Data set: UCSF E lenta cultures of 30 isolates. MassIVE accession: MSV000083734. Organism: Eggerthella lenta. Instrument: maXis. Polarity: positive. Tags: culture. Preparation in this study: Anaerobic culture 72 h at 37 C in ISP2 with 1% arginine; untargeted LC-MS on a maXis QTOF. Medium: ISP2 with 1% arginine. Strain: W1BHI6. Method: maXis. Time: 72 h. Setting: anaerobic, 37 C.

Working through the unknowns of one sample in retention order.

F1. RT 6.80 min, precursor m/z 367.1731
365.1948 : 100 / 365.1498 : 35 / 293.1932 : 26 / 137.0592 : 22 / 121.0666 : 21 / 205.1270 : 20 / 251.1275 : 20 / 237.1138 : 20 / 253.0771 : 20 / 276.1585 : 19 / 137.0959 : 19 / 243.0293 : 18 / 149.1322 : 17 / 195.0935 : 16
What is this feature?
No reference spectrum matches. No confident formula. Small ions: 149.1322 C11H17+.

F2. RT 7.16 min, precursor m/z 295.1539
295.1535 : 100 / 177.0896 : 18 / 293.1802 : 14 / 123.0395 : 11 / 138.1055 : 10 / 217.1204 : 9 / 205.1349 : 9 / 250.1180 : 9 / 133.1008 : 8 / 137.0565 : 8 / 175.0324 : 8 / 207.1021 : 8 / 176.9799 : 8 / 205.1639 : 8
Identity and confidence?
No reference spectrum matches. No confident formula. Neutral losses: C6H10O5 to 133.1008. Small ions: 133.1008 C10H13+.

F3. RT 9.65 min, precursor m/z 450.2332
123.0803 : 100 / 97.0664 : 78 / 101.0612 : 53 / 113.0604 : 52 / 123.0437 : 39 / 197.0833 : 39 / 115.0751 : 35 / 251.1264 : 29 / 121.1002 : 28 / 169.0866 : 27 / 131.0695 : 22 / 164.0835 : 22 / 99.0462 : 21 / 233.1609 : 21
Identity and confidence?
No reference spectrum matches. No confident formula. Small ions: 113.0604 C6H9O2+.

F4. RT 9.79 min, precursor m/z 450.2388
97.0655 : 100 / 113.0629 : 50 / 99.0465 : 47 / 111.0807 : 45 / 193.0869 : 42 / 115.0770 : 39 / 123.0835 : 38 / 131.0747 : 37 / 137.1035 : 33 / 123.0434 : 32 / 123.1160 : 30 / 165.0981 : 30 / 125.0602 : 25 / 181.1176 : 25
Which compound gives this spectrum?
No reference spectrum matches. No confident formula. Small ions: 125.0602 C7H9O2+, 97.0655 C6H9O+.

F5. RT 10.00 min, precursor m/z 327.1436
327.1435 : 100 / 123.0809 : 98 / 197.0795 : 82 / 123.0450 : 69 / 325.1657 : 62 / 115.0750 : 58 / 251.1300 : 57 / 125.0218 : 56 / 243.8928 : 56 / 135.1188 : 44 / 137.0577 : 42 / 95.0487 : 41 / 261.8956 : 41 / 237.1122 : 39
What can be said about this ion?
Best ion formula, uncertain: C14H24NaO7+. This spectrum alone may not be enough to confirm it.

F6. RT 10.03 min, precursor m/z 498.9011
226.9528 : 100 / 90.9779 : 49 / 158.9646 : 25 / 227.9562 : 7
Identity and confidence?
Reads as inorganic or metal-containing ion. (p = 0.80)
